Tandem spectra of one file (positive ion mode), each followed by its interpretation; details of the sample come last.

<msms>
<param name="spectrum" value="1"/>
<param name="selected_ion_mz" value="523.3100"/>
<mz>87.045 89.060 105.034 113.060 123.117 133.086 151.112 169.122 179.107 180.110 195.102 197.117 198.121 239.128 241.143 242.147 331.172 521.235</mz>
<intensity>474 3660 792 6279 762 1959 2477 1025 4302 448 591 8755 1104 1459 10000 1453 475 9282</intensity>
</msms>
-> By mass alone: 123.117 C9H15+, 89.060 C4H9O2+. It comes off at 11.3 min.

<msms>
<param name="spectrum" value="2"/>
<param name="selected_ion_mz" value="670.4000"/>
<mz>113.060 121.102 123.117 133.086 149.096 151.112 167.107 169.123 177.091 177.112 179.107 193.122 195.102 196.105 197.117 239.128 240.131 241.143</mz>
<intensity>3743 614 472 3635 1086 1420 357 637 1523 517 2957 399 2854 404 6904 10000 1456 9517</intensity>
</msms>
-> By mass alone: 121.102 C9H13+. Ranked ion formulas (unconfirmed): C31H60NO14+ (score 0.46, explains 93%). It comes off at 11.0 min.

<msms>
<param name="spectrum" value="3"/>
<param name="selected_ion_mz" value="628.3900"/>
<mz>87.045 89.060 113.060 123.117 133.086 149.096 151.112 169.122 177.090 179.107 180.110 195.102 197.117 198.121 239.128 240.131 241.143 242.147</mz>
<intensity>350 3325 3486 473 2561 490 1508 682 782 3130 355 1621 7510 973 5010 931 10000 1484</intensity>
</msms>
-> Ion formula probably C29H58NO13+. It comes off at 11.0 min.
Peak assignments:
241.143 C13H21O4+
239.128 C13H19O4+
197.117 C11H17O3+
195.102 C11H15O3+
179.107 C11H15O2+
169.122 C10H17O2+
151.112 C10H15O+
149.096 C10H13O+
123.117 C9H15+
113.060 C6H9O2+
89.060 C4H9O2+

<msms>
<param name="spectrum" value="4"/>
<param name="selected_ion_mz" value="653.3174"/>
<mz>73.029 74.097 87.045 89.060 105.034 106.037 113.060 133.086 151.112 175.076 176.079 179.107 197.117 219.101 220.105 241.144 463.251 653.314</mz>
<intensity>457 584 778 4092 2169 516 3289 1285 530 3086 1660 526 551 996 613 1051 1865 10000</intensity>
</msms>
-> By mass alone: 89.060 C4H9O2+, 87.045 C4H7O2+, 74.097 C4H12N+, 73.029 C3H5O2+. It comes off at 11.4 min.

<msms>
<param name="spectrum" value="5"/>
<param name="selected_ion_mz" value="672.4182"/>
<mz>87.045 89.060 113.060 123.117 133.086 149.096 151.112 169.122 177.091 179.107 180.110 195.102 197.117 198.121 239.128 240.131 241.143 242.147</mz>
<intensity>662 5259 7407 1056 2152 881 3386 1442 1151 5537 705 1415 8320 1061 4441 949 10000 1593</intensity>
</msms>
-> Ion formula probably C31H62NO14+. It comes off at 11.1 min.
Peak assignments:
241.143 C13H21O4+
239.128 C13H19O4+
197.117 C11H17O3+
195.102 C11H15O3+
179.107 C11H15O2+
177.091 C11H13O2+
169.122 C10H17O2+
151.112 C10H15O+
149.096 C10H13O+
123.117 C9H15+
113.060 C6H9O2+
89.060 C4H9O2+
87.045 C4H7O2+

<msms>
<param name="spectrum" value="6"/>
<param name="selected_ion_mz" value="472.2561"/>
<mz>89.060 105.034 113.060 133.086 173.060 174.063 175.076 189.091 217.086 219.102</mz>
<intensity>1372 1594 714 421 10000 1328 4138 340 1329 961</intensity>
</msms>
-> By mass alone: 89.060 C4H9O2+. It comes off at 11.3 min.

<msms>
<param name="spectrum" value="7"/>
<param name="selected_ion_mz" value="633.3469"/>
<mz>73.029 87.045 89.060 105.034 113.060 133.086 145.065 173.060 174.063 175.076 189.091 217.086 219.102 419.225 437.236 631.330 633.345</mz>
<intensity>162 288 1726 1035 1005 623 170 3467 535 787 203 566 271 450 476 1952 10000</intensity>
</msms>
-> By mass alone: 89.060 C4H9O2+, 87.045 C4H7O2+. It comes off at 11.2 min.

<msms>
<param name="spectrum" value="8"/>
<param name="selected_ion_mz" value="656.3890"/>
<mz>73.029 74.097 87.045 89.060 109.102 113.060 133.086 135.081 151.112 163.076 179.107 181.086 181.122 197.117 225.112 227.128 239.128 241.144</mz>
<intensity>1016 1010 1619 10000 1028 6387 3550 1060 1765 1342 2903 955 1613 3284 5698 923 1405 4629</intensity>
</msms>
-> By mass alone: 109.102 C8H13+, 89.060 C4H9O2+, 87.045 C4H7O2+, 74.097 C4H12N+, 73.029 C3H5O2+. Ranked ion formulas (unconfirmed): C30H58NO14+ (score 0.10, explains 97%). It comes off at 11.0 min.

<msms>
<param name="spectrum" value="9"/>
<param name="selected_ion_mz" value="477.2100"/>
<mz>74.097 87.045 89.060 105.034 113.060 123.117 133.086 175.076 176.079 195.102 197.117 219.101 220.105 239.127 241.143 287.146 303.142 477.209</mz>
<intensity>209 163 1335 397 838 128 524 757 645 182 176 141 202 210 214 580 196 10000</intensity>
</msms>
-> Ion formula probably C23H34NaO9+. It comes off at 11.4 min.
Peak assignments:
477.209 C23H34NaO9+ precursor
303.142 C12H24NaO7+
287.146 C12H24NaO6+
241.143 C13H21O4+
239.127 C11H20NaO4+
219.101 C13H15O3+
195.102 C11H15O3+
175.076 C11H11O2+
123.117 C9H15+
113.060 C6H9O2+
105.034 C7H5O+
89.060 C4H9O2+
87.045 C4H7O2+

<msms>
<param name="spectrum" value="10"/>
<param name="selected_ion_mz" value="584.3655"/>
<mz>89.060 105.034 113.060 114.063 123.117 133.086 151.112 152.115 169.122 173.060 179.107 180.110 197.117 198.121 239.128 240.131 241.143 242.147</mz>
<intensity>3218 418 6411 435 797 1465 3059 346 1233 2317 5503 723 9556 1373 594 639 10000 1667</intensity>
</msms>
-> Ion formula probably C27H54NO12+. It comes off at 11.2 min.
Peak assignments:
241.143 C13H21O4+
239.128 C13H19O4+
197.117 C11H17O3+
179.107 C11H15O2+
173.060 C11H9O2+
169.122 C10H17O2+
151.112 C10H15O+
123.117 C9H15+
113.060 C6H9O2+
105.034 C7H5O+
89.060 C4H9O2+

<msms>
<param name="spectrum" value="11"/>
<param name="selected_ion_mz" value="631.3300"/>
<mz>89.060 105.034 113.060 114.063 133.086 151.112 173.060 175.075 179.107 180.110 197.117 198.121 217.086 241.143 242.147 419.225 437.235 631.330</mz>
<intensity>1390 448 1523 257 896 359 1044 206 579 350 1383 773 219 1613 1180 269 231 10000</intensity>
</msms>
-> By mass alone: 89.060 C4H9O2+. It comes off at 11.1 min.

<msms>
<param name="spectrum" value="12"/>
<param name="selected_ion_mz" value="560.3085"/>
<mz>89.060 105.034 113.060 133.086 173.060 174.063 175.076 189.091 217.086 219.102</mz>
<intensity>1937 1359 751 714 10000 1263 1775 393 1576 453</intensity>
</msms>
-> By mass alone: 89.060 C4H9O2+. It comes off at 11.2 min.

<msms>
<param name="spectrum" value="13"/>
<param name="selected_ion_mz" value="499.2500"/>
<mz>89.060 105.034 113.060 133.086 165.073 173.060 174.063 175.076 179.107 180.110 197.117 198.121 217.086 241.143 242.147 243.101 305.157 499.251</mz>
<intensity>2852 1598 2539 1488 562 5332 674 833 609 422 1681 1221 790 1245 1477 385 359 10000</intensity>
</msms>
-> By mass alone: 89.060 C4H9O2+. It comes off at 11.2 min.

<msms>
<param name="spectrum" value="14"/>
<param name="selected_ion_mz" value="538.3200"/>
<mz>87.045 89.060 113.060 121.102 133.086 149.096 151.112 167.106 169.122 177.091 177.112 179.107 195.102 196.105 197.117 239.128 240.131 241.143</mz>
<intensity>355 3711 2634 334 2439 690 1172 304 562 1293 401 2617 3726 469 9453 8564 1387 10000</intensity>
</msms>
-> By mass alone: 89.060 C4H9O2+. Ranked ion formulas (unconfirmed): C25H48NO11+ (score 0.16, explains 91%). It comes off at 11.0 min.

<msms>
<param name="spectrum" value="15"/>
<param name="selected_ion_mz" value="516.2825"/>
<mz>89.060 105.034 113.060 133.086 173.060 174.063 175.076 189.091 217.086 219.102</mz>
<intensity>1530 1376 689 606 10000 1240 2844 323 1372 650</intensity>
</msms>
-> By mass alone: 89.060 C4H9O2+. It comes off at 11.3 min.

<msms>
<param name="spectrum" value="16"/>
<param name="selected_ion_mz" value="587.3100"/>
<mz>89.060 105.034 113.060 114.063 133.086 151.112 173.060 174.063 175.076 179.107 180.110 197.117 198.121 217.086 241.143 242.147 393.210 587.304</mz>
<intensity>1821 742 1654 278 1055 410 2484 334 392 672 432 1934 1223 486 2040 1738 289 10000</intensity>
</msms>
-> By mass alone: 89.060 C4H9O2+. It comes off at 11.1 min.

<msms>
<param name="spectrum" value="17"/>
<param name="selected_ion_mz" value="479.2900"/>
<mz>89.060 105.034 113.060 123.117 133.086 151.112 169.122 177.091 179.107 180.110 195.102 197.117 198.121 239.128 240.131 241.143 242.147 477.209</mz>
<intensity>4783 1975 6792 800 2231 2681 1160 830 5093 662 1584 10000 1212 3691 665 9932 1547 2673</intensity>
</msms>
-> By mass alone: 123.117 C9H15+, 89.060 C4H9O2+. It comes off at 11.1 min.

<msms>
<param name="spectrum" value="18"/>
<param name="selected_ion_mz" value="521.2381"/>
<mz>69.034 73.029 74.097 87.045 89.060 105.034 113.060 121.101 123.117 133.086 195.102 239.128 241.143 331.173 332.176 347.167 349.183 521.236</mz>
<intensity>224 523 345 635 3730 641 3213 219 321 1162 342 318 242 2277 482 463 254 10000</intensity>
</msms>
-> By mass alone: 123.117 C9H15+, 121.101 C9H13+, 89.060 C4H9O2+, 87.045 C4H7O2+, 74.097 C4H12N+, 73.029 C3H5O2+, 69.034 C4H5O+. It comes off at 11.4 min.

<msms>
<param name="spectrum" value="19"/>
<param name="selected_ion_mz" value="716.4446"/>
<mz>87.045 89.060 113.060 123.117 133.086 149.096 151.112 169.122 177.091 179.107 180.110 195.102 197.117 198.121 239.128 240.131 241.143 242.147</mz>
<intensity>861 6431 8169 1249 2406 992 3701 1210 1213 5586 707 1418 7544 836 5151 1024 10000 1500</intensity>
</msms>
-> By mass alone: 123.117 C9H15+, 89.060 C4H9O2+, 87.045 C4H7O2+. It comes off at 11.1 min.

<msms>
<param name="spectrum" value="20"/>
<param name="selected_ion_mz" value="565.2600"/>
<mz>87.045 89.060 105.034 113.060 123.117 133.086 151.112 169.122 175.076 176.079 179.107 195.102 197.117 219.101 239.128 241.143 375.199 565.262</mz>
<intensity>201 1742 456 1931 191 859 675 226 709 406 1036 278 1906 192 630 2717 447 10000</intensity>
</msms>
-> By mass alone: 123.117 C9H15+, 89.060 C4H9O2+, 87.045 C4H7O2+. Ranked ion formulas (unconfirmed): C24H41N2O13+ (score 0.22, explains 100%). It comes off at 11.3 min.

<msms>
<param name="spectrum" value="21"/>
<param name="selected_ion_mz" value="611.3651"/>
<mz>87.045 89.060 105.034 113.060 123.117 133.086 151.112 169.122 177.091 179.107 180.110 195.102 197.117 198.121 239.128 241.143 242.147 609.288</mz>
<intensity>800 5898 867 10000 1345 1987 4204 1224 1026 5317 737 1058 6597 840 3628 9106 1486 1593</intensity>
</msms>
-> By mass alone: 123.117 C9H15+, 89.060 C4H9O2+, 87.045 C4H7O2+. It comes off at 11.2 min.

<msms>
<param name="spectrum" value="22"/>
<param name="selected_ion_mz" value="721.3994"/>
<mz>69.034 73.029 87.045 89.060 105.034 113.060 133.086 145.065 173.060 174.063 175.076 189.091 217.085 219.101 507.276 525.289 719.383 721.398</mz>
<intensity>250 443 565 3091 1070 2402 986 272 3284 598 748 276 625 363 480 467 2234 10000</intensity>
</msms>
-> By mass alone: 89.060 C4H9O2+, 87.045 C4H7O2+, 73.029 C3H5O2+, 69.034 C4H5O+. It comes off at 11.2 min.

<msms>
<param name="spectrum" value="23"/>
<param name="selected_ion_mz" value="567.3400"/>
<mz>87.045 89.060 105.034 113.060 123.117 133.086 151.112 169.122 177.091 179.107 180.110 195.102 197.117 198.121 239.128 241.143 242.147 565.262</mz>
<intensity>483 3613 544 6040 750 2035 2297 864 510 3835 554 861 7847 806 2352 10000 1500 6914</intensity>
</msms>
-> By mass alone: 123.117 C9H15+, 89.060 C4H9O2+. It comes off at 11.3 min.

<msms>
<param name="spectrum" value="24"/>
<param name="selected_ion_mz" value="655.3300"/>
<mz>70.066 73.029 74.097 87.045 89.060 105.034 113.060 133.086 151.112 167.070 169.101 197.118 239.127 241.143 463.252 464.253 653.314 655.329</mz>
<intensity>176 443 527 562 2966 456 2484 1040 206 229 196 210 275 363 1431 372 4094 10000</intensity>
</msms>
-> By mass alone: 89.060 C4H9O2+, 87.045 C4H7O2+, 74.097 C4H12N+, 73.029 C3H5O2+. It comes off at 11.4 min.

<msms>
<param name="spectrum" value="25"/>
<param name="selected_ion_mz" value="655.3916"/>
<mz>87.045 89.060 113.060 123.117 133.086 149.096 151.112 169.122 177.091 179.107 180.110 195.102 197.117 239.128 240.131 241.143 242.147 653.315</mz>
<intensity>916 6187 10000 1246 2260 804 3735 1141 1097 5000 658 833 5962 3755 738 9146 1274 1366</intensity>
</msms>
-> Ranked ion formulas (unconfirmed): C31H59O14+ (score 0.60, explains 84%). Top candidate: [M+H]+ of C31H58O14. If C31H59O14+: fragments: 241.143 C13H21O4+, 239.128 C13H19O4+, 197.117 C11H17O3+, 195.102 C11H15O3+, 179.107 C11H15O2+, 177.091 C11H13O2+, 169.122 C10H17O2+, 151.112 C10H15O+, 149.096 C10H13O+, 123.117 C9H15+, 113.060 C6H9O2+, 89.060 C4H9O2+, 87.045 C4H7O2+. It comes off at 11.2 min.

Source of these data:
Species: Theonella swinhoei
Acquired on: Q Exactive
Run details: strain: yellow chemotype
Data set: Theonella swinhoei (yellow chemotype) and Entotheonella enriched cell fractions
